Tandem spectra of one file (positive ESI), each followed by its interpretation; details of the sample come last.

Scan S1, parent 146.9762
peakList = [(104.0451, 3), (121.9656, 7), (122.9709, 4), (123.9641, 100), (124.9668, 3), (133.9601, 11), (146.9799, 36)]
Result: Likely inorganic or metal-containing ion. It comes off at 600 s.

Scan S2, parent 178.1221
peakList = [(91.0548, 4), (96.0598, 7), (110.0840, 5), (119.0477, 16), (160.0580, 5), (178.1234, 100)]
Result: Neutral losses: C3H9N to 119.0477. The ion is C11H16NO+. This scan alone may not settle the call. It comes off at 587 s.

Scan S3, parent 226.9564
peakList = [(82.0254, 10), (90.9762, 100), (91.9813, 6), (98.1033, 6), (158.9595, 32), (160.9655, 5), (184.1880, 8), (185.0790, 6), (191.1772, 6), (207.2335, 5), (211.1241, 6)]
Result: Likely inorganic or metal-containing ion. This scan alone may not settle the call. It comes off at 605 s.

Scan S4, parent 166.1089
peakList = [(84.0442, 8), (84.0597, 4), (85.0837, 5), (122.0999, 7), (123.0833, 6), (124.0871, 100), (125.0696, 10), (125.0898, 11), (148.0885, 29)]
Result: Best ion formula, uncertain: C7H12N5+. This scan alone may not settle the call. It comes off at 586 s.
Candidates for C7H11N5 [M+H]+, with the chance of each: 0.12 2-(4,6-dimethylpyrimidin-2-yl)guanidine, Cc1cc(C)nc(N=C(N)N)n1; 0.04 2-(2,6-dimethylpyrimidin-4-yl)guanidine, Cc1cc(N=C(N)N)nc(C)n1; 0.84 something else

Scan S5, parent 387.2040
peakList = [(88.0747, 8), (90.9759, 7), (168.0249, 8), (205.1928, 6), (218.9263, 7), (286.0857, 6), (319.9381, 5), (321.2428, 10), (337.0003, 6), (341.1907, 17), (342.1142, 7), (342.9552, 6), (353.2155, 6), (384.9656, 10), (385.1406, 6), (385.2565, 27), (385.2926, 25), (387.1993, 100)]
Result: Neutral losses: H2S to 353.2155. Fragments with one fitting formula: 88.0747 C4H10NO+. It comes off at 614 s.

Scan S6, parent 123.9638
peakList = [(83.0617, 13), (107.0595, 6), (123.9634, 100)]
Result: Likely inorganic or metal-containing ion. This scan alone may not settle the call. It comes off at 613 s.

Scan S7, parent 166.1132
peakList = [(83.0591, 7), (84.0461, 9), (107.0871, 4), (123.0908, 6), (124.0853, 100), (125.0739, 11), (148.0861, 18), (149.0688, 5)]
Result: Not annotated. It comes off at 591 s.

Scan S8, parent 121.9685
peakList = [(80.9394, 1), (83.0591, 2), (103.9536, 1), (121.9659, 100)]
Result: Likely inorganic or metal-containing ion. It comes off at 602 s.

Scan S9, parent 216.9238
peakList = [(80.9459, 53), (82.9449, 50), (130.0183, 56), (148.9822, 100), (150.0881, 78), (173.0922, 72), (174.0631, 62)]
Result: Probably not a sample metabolite as such: salt cluster ion, C2O2ClF3Na3+. This scan alone may not settle the call. It comes off at 593 s.

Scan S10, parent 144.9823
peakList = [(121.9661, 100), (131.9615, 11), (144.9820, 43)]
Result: Likely inorganic or metal-containing ion. It comes off at 616 s.

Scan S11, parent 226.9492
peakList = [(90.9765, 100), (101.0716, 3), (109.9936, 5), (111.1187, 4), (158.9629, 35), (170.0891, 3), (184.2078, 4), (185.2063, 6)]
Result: Likely inorganic or metal-containing ion. This scan alone may not settle the call. It comes off at 604 s.

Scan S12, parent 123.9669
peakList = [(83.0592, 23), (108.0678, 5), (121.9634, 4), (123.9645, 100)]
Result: Likely inorganic or metal-containing ion. This scan alone may not settle the call. It comes off at 623 s.

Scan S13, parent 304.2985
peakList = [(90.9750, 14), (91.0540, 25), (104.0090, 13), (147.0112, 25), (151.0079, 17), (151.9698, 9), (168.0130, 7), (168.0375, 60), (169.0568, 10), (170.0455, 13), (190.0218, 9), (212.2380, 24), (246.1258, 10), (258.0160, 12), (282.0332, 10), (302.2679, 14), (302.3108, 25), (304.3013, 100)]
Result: The ion is C21H38N+. This scan alone may not settle the call. It comes off at 623 s.

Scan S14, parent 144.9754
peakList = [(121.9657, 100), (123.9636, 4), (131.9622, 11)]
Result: Likely inorganic or metal-containing ion. It comes off at 607 s.

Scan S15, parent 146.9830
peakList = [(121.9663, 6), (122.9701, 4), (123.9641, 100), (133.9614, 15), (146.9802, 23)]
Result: Likely inorganic or metal-containing ion. It comes off at 612 s.

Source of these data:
MS platform: maXis
Study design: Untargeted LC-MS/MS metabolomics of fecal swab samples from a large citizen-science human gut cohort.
Run type: blank
Dataset: AmericanGut3K dataset
Accession: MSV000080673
